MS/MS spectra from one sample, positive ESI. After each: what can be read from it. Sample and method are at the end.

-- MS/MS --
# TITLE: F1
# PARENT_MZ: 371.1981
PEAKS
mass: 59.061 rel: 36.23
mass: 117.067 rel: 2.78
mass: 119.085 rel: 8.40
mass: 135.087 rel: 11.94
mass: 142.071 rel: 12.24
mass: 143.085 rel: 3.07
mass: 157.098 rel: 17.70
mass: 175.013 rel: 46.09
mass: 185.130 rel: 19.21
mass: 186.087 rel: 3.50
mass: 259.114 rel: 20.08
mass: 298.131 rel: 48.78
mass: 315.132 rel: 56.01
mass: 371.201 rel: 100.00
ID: By mass alone: 119.085 C9H11+, 59.061 C2H7N2+. Formula: undetermined. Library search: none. Retention 1.1 min.

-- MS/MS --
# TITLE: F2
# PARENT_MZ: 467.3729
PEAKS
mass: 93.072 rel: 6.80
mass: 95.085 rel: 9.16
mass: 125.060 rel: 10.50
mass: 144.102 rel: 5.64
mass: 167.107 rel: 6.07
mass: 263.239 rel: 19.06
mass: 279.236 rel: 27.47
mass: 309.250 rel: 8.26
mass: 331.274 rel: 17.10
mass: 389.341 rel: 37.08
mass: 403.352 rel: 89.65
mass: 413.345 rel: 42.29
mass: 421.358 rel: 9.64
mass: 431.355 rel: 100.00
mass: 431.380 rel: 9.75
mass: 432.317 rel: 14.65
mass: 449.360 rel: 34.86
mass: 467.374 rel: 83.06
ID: Ion formula probably C28H51O5+. This scan alone may not settle the call. Confidence 0.72. Retention 1.2 min.
Annotated peaks: 95.085 C7H11+; 125.060 C7H9O2+; 167.107 C10H15O2+; 263.239 C18H31O+; 389.341 C26H45O2+ loss of C2H6O3; 431.355 C28H47O3+ loss of 2 H2O; 449.360 C28H49O4+ loss of H2O; 467.374 C28H51O5+ precursor

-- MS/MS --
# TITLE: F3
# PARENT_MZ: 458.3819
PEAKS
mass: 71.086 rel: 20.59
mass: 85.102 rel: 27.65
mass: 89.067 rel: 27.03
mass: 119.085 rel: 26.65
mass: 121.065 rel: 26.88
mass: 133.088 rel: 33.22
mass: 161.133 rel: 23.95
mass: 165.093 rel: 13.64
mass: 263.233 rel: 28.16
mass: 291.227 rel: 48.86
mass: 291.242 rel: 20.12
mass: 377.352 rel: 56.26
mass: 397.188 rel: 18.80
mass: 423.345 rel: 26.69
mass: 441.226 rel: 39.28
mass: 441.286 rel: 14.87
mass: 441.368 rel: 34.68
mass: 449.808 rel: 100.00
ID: Precursor loses H2O + NH3 to 423.345. By mass alone: 161.133 C12H17+, 121.065 C8H9O+, 119.085 C9H11+, 85.102 C6H13+, 71.086 C5H11+. Formula: undetermined. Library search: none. Retention 1.3 min.

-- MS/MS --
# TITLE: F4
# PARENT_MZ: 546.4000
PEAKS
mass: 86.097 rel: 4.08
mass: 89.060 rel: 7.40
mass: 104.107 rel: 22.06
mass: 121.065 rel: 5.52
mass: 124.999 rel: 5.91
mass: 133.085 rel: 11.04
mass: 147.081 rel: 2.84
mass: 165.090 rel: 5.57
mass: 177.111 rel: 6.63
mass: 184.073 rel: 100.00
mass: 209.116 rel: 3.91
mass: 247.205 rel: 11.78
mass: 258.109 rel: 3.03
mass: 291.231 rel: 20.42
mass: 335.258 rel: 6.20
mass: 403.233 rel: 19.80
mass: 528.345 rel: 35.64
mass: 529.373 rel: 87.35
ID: Precursor loses NH3 to 529.373. By mass alone: 104.107 C5H14NO+, 89.060 C4H9O2+. Possible markers: 104.107 (choline). Formula: undetermined. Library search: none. Retention 1.6 min.

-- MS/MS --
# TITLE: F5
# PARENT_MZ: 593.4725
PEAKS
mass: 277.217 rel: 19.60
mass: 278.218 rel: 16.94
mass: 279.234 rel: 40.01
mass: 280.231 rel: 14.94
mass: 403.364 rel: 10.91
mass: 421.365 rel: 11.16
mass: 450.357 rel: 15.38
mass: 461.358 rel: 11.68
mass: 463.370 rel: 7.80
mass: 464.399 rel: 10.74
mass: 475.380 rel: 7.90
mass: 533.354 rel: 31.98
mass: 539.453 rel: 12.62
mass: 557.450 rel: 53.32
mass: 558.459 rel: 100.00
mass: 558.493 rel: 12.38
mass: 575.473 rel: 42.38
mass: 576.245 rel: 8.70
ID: Ion formula probably C36H65O6+. This scan alone may not settle the call. Retention 1.8 min.

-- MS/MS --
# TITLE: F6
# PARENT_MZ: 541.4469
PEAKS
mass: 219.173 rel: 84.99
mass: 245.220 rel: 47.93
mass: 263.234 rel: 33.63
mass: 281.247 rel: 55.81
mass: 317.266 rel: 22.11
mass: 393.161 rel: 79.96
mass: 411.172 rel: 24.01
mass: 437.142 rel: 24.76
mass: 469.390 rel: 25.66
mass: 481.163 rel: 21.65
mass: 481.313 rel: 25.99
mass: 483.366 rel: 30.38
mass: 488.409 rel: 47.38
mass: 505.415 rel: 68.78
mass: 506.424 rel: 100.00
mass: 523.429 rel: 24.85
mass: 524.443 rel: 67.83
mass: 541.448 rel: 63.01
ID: Ion formula probably C32H61O6+. Another ion of the same compound would help confirm this. Retention 2.0 min.

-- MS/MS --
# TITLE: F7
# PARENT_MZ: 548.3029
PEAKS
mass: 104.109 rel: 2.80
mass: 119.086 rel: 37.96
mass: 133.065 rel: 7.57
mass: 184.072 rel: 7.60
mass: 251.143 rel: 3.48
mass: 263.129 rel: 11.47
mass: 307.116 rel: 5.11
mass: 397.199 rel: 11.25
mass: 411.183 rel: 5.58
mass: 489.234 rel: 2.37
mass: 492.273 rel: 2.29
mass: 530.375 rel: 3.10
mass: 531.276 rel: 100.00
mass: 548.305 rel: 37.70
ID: Ion formula probably C33H42NO6+. This scan alone may not settle the call. Confidence 0.51. Retention 2.0 min.
Annotated peaks: 119.086 C9H11+; 133.065 C9H9O+; 263.129 C15H19O4+; 307.116 C16H19O6+; 397.199 C24H29O5+; 411.183 C24H27O6+; 531.276 C33H39O6+ loss of NH3; 548.305 C33H42NO6+ precursor

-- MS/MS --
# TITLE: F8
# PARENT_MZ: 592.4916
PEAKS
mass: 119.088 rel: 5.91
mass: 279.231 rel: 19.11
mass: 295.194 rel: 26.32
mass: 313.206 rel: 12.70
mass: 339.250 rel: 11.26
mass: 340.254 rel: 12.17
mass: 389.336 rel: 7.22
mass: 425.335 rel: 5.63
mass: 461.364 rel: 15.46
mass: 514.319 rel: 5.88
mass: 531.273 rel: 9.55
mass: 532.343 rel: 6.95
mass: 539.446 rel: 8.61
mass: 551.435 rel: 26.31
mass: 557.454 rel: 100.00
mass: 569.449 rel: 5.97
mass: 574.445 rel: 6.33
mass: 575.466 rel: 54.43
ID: Ion formula probably C36H66NO5+. Confidence 0.66. Retention 2.2 min.
Annotated peaks: 279.231 C18H31O2+; 295.194 C20H25NO+•; 313.206 C20H27NO2+•; 461.364 C29H49O4+; 539.446 C36H59O3+ loss of 2 H2O + NH3; 557.454 C36H61O4+ loss of H2O + NH3; 575.466 C36H63O5+ loss of NH3

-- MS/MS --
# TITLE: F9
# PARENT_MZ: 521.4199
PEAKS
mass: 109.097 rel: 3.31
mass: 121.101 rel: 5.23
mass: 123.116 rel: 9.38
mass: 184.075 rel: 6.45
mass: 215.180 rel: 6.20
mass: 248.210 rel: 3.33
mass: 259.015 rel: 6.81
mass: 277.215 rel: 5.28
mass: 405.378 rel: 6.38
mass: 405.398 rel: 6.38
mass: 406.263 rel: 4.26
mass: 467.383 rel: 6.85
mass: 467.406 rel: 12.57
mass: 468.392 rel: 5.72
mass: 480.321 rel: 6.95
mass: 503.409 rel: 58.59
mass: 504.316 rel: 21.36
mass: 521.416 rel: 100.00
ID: Precursor loses H2O to 503.409. By mass alone: 121.101 C9H13+. Formula: undetermined. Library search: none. Retention 2.3 min.

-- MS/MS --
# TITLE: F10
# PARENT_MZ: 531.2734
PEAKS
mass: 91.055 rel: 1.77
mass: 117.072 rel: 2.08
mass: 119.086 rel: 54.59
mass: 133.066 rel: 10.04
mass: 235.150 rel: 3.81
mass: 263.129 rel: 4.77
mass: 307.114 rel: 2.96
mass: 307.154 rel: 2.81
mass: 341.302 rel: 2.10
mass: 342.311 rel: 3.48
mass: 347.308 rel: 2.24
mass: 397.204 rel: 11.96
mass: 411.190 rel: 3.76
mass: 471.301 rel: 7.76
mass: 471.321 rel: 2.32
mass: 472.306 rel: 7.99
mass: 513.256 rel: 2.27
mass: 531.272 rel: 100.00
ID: Ion formula probably C33H39O6+. Another ion of the same compound would help confirm this. Confidence 0.83. Retention 2.3 min.
Annotated peaks: 119.086 C9H11+; 133.066 C9H9O+; 235.150 C18H19+; 263.129 C15H19O4+; 307.154 C17H23O5+; 397.204 C24H29O5+; 531.272 C33H39O6+ precursor

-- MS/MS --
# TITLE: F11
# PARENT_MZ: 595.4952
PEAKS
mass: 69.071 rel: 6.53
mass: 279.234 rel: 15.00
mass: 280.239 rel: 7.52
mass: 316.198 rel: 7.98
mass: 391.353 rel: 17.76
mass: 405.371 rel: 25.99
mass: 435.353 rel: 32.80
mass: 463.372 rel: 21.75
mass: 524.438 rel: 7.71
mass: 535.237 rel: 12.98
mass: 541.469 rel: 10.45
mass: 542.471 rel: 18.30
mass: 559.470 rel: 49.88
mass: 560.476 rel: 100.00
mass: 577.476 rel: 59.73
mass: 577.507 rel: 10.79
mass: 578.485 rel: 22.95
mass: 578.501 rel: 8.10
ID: Ion formula probably C36H67O6+. This scan alone may not settle the call. Confidence 0.78. Retention 2.6 min.
Annotated peaks: 69.071 C5H9+; 279.234 C18H31O2+; 405.371 C27H49O2+; 542.471 C36H62O3+•; 559.470 C36H63O4+ loss of 2 H2O; 560.476 C36H64O4+•

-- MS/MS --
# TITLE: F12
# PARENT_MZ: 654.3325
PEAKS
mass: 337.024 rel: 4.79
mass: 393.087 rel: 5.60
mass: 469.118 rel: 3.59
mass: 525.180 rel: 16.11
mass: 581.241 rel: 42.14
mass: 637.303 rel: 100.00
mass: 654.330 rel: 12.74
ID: [M+NH4]+ of C33H50O8P2; best candidate, uncertain: CC(C)(C)c1ccc(OP2(=O)OCC3(CO2)COP(=O)(Oc2ccc(C(C)(C)C)cc2C(C)(C)C)OC3)c(C(C)(C)C)c1. Confidence 0.63. Retention 2.6 min.
Annotated peaks: 393.087 C15H23O8P2+; 525.180 C25H35O8P2+; 581.241 C29H43O8P2+ loss of C4H11N; 637.303 C33H51O8P2+ loss of NH3; 654.330 C33H54NO8P2+ precursor
Candidates for C33H50O8P2 [M+NH4]+, with the chance of each: 63% CC(C)(C)c1ccc(OP2(=O)OCC3(CO2)COP(=O)(Oc2ccc(C(C)(C)C)cc2C(C)(C)C)OC3)c(C(C)(C)C)c1; 37% none of these

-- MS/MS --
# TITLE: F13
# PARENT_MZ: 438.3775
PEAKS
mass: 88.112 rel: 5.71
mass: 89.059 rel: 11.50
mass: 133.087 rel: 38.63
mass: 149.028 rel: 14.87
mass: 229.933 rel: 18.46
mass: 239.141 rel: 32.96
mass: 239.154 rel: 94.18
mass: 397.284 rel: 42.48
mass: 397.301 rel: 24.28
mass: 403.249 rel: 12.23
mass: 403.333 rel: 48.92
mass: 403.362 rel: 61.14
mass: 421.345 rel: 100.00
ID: By mass alone: 133.087 C6H13O3+, 89.059 C4H9O2+, 88.112 C5H14N+. Possible markers: 133.087 (polyethylene glycol unit). Formula: undetermined. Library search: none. Retention 3.0 min.

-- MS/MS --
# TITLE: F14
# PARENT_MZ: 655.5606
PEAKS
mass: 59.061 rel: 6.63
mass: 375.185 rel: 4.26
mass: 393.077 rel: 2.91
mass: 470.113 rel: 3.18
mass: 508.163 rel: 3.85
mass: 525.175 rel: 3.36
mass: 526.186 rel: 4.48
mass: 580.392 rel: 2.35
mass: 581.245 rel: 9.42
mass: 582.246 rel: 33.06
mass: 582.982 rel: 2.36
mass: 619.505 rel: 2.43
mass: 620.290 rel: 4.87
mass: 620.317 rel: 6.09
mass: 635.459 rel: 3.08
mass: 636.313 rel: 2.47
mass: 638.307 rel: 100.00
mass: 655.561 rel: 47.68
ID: Ion formula probably C38H75N2O6+. Another ion of the same compound would help confirm this. Much of the strong signal is not assigned to this ion. Retention 3.0 min.

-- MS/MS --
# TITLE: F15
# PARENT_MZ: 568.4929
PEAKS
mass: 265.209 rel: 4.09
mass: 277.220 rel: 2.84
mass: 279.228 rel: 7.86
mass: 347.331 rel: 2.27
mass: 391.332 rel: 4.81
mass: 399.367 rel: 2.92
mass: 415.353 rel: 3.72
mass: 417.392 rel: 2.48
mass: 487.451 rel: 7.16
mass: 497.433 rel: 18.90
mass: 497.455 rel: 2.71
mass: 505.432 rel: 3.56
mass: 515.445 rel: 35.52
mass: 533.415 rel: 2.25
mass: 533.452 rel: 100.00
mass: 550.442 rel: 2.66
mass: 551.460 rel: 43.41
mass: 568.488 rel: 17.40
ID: Ion formula probably C34H66NO5+. This scan alone may not settle the call. Retention 3.1 min.

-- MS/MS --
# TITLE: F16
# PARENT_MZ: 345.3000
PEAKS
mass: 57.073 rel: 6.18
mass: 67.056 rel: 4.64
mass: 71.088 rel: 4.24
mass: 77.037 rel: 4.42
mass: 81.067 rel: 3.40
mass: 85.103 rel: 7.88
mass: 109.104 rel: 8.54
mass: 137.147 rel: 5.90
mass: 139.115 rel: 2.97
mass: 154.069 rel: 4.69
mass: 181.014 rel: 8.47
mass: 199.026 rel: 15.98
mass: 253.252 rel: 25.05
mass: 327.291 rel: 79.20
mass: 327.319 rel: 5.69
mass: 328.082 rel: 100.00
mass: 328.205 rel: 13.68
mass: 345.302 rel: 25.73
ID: Composition C20H41O4+; not identified further. Retention 3.3 min.

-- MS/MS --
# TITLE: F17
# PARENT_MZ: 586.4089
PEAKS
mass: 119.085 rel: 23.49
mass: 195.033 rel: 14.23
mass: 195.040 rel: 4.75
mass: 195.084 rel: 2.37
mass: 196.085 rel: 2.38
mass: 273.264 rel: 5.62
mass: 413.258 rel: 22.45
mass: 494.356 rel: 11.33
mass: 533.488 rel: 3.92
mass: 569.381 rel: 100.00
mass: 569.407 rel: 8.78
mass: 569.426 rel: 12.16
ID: Precursor loses NH3 to 569.381. By mass alone: 119.085 C9H11+. Formula: undetermined. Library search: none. Retention 3.5 min.

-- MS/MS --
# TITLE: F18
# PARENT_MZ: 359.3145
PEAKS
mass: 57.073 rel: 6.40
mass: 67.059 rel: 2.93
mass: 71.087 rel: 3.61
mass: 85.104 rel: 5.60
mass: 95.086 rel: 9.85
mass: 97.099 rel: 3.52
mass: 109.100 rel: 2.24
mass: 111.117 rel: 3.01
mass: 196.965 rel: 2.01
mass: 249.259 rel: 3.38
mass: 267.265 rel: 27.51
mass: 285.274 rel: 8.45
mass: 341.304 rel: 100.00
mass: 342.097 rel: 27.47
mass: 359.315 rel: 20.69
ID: Ion C21H43O4+, likely [M+H]+ of C21H42O4; structure open. This scan alone may not settle the call. Confidence 0.76. Retention 3.7 min.
Annotated peaks: 95.086 C7H11+; 341.304 C21H41O3+ loss of H2O; 359.315 C21H43O4+ precursor

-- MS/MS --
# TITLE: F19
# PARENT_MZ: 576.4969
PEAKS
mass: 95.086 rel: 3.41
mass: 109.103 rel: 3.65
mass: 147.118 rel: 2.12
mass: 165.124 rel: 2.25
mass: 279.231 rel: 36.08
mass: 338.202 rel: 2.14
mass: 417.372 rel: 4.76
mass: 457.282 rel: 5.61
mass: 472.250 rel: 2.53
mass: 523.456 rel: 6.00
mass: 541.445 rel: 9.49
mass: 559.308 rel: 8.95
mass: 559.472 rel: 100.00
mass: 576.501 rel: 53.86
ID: Ion C36H66NO4+, likely [M+NH4]+ of C36H62O4; structure open. Confidence 0.74. Retention 3.8 min.
Annotated peaks: 279.231 C18H31O2+; 417.372 C28H49O2+; 559.472 C36H63O4+ loss of NH3; 576.501 C36H66NO4+ precursor
Candidates for C36H62O4 [M+NH4]+, with the chance of each: 9% CCCCCC1C=CC2C(C=CC(CCCCCCCC(=O)O)C2CCCCCCCC(=O)O)C1CCCCC; 3% CCCCCC=CCC=CCC=CCC=CCCCC(=O)OCCCCCCCCCCCCCCCC(=O)O; 88% none of these

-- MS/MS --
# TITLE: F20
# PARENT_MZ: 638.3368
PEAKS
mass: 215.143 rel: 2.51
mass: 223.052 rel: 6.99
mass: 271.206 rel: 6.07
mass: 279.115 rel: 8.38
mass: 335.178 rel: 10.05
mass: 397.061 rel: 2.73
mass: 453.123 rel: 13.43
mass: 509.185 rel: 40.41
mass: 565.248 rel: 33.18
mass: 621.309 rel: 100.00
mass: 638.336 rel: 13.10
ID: Ion formula probably C33H54NO7P2+. Confidence 0.59. Retention 4.8 min.
Annotated peaks: 223.052 C11H12O3P+; 271.206 C19H27O+; 453.123 C21H27O7P2+; 509.185 C25H35O7P2+; 565.248 C29H43O7P2+ loss of C4H11N; 621.309 C33H51O7P2+ loss of NH3; 638.336 C33H54NO7P2+ precursor
Candidates for C33H50O7P2 [M+NH4]+, with the chance of each: 39% CC(C)(C)c1ccc(OP2OCC3(CO2)COP(=O)(Oc2ccc(C(C)(C)C)cc2C(C)(C)C)OC3)c(C(C)(C)C)c1; 61% none of these

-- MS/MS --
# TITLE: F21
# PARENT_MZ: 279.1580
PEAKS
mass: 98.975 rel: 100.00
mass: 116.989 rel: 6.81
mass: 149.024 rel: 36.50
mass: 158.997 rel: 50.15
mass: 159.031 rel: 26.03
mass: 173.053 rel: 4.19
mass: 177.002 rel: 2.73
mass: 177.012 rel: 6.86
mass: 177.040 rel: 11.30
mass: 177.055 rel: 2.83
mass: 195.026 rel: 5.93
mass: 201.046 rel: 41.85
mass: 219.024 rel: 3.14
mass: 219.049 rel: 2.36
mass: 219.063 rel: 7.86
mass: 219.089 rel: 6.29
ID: Probably not a sample metabolite as such: calcium adduct ion, CaC10H27N2O4+. Confidence 0.73. Retention 8.4 min.

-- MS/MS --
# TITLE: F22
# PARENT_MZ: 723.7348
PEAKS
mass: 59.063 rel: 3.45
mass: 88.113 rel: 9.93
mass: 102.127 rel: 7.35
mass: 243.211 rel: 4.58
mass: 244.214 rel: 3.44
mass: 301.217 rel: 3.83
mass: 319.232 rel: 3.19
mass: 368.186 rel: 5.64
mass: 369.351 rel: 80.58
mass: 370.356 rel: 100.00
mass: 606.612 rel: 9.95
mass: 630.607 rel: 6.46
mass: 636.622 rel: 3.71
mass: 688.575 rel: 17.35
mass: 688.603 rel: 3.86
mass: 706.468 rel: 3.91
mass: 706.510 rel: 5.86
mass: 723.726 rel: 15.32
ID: By mass alone: 102.127 C6H16N+, 88.113 C5H14N+. Formula candidates: C46H95N2O3+ 0.20. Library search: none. Retention 8.6 min.

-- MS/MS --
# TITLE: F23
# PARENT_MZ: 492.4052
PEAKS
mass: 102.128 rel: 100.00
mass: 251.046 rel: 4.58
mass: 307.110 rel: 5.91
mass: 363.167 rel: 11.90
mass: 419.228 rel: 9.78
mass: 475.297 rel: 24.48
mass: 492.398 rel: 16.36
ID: Ion formula probably C30H54NO4+. This scan alone may not settle the call. Confidence 0.73. Retention 8.9 min.

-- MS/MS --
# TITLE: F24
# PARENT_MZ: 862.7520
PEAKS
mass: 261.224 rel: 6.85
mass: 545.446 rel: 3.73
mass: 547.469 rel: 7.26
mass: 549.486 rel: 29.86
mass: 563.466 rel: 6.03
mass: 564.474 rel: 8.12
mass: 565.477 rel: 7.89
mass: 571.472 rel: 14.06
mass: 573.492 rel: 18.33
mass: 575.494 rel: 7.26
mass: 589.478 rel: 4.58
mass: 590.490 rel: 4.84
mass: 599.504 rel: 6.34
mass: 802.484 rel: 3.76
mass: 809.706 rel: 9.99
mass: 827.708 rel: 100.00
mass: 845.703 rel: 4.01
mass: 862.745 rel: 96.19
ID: Ion C53H100NO7+, likely [M+NH4]+ of C53H96O7; structure open. Confidence 0.90. Retention 9.0 min.
Annotated peaks: 547.469 C35H63O4+; 549.486 C35H65O4+; 563.466 C35H63O5+; 573.492 C37H65O4+; 809.706 C53H93O5+ loss of 2 H2O + NH3; 827.708 C53H95O6+ loss of H2O + NH3; 862.745 C53H100NO7+ precursor

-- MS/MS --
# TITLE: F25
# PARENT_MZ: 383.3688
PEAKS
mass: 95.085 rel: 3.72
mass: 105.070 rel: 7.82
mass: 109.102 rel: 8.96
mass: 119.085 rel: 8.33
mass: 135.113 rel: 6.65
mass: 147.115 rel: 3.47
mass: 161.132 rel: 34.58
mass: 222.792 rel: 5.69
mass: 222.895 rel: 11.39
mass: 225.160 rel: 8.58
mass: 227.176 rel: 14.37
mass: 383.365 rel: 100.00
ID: Ion formula probably C28H47+. This scan alone may not settle the call. Confidence 0.70. Retention 10.9 min.
Annotated peaks: 95.085 C7H11+; 105.070 C8H9+; 109.102 C8H13+; 119.085 C9H11+; 161.132 C12H17+; 383.365 C28H47+ precursor

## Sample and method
Species: Homo sapiens
Material: plasma
Clinical group: metabolic syndrome
Time: visit 3
Title: Metabolomics Workbench ST000663 - GNPS - Metabolic Syndrome Plasma Lipidomics
Accession: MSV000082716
